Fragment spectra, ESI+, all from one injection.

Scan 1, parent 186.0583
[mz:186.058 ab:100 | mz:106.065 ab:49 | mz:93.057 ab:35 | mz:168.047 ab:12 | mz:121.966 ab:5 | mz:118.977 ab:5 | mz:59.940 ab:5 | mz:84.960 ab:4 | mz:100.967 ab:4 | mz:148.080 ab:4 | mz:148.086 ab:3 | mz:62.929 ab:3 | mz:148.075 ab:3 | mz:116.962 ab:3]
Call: Losses from the precursor: H2O to 168.047. Ion C8H12NO2S+, likely [M+H]+ of C8H11NO2S; structure open. Class: Pyridines and derivatives. This scan alone may not settle the call. Estimated probability 0.86. RT 19.5 min.

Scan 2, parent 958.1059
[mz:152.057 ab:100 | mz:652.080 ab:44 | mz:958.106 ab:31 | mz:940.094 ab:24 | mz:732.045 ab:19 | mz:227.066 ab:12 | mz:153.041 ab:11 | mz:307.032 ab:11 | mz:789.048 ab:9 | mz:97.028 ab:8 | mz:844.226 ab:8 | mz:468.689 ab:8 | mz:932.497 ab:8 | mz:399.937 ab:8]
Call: Losses from the precursor: H2O to 940.094. Peaks explained: 940.094 C28H33N9O22P3+, 227.066 C9H11N2O5+, 152.057 C5H6N5O+. Ion C28H35N9O23P3+, likely [M]+ of C28H35N9O23P3; structure open. Estimated probability 0.78. RT 19.5 min.

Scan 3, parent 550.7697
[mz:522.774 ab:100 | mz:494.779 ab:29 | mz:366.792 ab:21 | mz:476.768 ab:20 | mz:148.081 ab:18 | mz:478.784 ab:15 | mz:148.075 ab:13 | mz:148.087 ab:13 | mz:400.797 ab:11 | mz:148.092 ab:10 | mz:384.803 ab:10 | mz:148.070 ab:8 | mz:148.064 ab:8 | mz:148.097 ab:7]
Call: Reads as inorganic or metal-containing ion. Estimated probability 0.80. RT 19.5 min.

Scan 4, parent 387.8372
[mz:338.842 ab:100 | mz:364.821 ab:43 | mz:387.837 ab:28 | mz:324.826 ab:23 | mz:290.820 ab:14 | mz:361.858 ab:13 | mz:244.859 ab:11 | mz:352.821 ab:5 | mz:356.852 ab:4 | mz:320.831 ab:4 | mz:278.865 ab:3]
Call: Reads as inorganic or metal-containing ion. Estimated probability 0.80. RT 19.5 min.

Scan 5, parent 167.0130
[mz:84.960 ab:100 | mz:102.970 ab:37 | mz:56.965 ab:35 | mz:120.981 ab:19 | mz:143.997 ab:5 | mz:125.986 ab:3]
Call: Probably not a sample metabolite as such: calcium adduct ion, CaC5H7N2O2+. Estimated probability 0.75. RT 19.5 min.

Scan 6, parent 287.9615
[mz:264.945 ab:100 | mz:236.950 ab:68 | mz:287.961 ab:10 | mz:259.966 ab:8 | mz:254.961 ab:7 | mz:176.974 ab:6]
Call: Reads as inorganic or metal-containing ion. Estimated probability 0.80. RT 19.5 min.

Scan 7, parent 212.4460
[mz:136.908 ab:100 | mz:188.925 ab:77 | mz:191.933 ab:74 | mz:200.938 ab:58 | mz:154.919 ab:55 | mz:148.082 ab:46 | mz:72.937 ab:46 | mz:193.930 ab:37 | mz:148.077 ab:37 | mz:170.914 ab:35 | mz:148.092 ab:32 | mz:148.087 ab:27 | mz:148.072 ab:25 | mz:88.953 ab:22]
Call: No annotation. RT 19.5 min.

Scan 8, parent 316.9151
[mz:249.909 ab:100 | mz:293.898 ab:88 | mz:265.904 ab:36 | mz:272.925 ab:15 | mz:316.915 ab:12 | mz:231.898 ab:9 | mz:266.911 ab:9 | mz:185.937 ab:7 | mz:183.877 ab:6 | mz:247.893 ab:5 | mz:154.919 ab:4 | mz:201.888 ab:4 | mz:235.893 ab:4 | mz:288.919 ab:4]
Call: Reads as inorganic or metal-containing ion. Estimated probability 0.80. RT 19.5 min.

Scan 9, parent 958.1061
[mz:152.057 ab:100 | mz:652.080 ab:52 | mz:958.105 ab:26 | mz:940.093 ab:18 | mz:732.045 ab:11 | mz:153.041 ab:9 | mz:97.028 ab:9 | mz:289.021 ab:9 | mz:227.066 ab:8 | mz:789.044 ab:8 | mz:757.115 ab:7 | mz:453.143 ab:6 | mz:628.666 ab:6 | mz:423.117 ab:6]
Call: Losses from the precursor: H2O to 940.093. Fragment formulas: 940.093 C28H33N9O22P3+, 152.057 C5H6N5O+. Ion C28H35N9O23P3+, likely [M]+ of C28H35N9O23P3; structure open. Estimated probability 0.78. RT 19.5 min.

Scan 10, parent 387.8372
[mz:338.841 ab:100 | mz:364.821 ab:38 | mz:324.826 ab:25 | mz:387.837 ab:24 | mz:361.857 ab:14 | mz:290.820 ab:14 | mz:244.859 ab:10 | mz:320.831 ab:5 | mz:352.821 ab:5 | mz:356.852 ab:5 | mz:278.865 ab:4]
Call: Reads as inorganic or metal-containing ion. Estimated probability 0.80. RT 19.5 min.

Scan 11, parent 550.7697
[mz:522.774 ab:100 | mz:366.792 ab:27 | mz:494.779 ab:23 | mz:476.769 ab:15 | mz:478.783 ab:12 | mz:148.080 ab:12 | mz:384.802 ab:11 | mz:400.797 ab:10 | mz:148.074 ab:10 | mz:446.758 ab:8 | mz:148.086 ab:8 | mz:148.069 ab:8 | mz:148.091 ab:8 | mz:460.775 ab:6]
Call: Reads as inorganic or metal-containing ion. Estimated probability 0.80. RT 19.5 min.

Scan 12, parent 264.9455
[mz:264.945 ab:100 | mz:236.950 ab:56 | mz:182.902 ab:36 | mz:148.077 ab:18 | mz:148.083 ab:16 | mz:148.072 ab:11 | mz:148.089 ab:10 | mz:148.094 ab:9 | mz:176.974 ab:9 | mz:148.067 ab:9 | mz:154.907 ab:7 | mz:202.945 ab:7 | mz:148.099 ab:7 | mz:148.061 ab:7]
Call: Reads as inorganic or metal-containing ion. Estimated probability 0.80. RT 19.6 min.

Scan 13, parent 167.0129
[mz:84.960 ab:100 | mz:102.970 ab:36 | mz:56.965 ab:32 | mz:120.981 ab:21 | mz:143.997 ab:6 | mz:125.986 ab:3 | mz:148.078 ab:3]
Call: Probably not a sample metabolite as such: calcium adduct ion, CaC5H7N2O2+. Estimated probability 0.75. RT 19.6 min.

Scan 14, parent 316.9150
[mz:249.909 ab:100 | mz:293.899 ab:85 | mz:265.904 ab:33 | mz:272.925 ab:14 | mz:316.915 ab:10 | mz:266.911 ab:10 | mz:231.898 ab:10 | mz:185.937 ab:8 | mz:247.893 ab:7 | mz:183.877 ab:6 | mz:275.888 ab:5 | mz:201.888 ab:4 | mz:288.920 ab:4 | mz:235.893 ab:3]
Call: Reads as inorganic or metal-containing ion. Estimated probability 0.80. RT 19.6 min.

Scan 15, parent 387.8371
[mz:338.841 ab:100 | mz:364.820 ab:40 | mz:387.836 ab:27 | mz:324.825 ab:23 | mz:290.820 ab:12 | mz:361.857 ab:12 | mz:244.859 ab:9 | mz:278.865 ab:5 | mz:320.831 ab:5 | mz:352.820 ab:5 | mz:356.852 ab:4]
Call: Reads as inorganic or metal-containing ion. Estimated probability 0.80. RT 19.6 min.

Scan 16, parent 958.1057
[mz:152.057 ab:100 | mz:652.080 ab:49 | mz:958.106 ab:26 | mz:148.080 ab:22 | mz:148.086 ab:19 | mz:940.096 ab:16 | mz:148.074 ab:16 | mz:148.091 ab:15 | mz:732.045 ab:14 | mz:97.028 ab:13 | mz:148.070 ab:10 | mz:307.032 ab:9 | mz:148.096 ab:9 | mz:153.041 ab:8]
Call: Losses from the precursor: H2O to 940.096. Peaks explained: 940.096 C28H33N9O22P3+, 152.057 C5H6N5O+, 97.028 C5H5O2+. Ion C28H35N9O23P3+, likely [M]+ of C28H35N9O23P3; structure open. Estimated probability 0.71. RT 19.6 min.

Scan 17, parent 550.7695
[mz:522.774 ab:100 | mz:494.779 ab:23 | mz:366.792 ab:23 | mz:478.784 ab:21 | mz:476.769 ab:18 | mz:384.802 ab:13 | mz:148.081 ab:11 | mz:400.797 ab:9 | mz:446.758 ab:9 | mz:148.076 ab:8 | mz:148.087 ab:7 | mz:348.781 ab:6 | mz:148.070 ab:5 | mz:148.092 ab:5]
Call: Reads as inorganic or metal-containing ion. Estimated probability 0.80. RT 19.6 min.

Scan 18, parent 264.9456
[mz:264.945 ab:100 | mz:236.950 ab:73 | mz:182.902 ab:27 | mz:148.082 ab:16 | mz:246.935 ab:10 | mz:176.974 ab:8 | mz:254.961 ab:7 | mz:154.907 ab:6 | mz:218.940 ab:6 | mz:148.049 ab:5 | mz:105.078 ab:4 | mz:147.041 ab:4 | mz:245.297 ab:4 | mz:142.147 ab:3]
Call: Reads as inorganic or metal-containing ion. Estimated probability 0.80. RT 19.6 min.

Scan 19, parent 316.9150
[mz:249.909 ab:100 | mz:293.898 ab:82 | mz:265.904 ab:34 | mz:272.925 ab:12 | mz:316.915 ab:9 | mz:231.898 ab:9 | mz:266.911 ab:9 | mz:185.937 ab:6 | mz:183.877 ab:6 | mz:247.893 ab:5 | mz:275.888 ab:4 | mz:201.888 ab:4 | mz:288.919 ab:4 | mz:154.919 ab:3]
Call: Reads as inorganic or metal-containing ion. Estimated probability 0.80. RT 19.6 min.

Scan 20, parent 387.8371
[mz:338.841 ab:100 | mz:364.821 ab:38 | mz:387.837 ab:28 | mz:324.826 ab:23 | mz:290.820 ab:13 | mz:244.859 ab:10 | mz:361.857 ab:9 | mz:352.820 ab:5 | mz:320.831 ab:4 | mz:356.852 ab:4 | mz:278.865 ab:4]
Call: Reads as inorganic or metal-containing ion. Estimated probability 0.80. RT 19.6 min.

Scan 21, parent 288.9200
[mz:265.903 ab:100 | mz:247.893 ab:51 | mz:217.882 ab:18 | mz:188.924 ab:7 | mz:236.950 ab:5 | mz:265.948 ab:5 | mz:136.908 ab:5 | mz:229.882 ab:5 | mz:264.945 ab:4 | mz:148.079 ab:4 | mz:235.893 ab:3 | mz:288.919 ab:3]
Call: Reads as inorganic or metal-containing ion. Estimated probability 0.80. RT 19.6 min.

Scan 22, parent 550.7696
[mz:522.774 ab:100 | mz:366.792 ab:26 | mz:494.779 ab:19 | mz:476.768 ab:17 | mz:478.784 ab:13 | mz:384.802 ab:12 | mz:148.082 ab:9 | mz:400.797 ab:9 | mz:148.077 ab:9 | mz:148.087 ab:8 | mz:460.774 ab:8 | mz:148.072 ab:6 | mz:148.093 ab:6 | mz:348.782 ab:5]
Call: Reads as inorganic or metal-containing ion. Estimated probability 0.80. RT 19.7 min.

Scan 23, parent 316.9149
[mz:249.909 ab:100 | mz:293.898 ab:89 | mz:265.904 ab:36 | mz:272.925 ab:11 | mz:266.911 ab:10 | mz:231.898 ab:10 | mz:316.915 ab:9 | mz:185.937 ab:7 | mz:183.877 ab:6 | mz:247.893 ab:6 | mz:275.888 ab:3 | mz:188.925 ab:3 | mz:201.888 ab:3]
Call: Reads as inorganic or metal-containing ion. Estimated probability 0.80. RT 19.7 min.

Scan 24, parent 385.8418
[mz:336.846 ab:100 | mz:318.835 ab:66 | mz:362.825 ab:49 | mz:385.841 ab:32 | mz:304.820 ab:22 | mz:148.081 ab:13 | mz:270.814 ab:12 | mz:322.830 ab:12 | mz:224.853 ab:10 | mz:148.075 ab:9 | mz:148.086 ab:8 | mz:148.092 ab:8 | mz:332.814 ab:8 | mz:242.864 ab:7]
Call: Reads as inorganic or metal-containing ion. Estimated probability 0.80. RT 19.7 min.

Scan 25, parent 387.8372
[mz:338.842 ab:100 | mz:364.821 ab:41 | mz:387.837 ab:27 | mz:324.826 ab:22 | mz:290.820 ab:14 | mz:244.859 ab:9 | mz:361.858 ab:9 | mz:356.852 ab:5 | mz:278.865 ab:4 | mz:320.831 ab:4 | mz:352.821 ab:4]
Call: Reads as inorganic or metal-containing ion. Estimated probability 0.80. RT 19.7 min.

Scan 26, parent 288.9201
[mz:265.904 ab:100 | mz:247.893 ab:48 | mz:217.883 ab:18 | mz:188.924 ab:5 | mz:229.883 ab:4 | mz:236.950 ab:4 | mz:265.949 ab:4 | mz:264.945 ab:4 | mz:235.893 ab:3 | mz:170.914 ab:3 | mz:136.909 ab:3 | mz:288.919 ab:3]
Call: Reads as inorganic or metal-containing ion. Estimated probability 0.80. RT 19.7 min.

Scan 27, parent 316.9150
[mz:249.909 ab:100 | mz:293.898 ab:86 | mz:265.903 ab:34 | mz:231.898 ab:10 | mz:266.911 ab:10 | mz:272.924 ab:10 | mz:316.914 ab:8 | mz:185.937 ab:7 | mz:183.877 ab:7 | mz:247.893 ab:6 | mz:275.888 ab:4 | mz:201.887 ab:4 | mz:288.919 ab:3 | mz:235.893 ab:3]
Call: Reads as inorganic or metal-containing ion. Estimated probability 0.80. RT 19.7 min.

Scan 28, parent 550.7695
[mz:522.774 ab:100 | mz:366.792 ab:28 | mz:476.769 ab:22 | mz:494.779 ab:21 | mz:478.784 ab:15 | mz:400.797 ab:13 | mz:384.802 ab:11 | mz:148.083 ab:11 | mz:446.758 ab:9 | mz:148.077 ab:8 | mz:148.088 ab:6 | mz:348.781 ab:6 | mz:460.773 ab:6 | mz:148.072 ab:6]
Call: Reads as inorganic or metal-containing ion. Estimated probability 0.80. RT 19.7 min.

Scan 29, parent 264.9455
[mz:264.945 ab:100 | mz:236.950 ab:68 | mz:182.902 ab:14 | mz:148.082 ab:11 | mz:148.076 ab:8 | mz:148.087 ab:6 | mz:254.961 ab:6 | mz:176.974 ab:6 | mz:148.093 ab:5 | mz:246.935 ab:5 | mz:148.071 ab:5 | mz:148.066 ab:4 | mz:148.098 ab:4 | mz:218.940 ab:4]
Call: Reads as inorganic or metal-containing ion. Estimated probability 0.80. RT 19.7 min.

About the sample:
Sample origin: Escherichia coli
Mass spectrometer: Orbitrap Fusion Lumos
Preparation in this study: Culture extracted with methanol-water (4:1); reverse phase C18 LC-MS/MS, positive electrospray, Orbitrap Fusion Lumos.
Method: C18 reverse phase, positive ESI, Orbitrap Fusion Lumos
Strain: BL21(DE3)
Material: bacterial culture
Extract: methanol-water (4:1)
Genotype: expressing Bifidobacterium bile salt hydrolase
Bile acid set: unconjugated (CD)
Treatment: untreated
Study: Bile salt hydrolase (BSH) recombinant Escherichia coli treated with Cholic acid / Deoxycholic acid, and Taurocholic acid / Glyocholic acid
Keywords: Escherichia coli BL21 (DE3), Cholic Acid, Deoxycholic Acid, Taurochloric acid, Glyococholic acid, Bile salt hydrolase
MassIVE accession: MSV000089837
